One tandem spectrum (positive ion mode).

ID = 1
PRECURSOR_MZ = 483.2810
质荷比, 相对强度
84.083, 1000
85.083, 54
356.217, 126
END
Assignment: Best ion formula, uncertain: C26H40N2NaO5+. This ion alone may not settle the call. Much of the strong signal is not assigned to this ion.
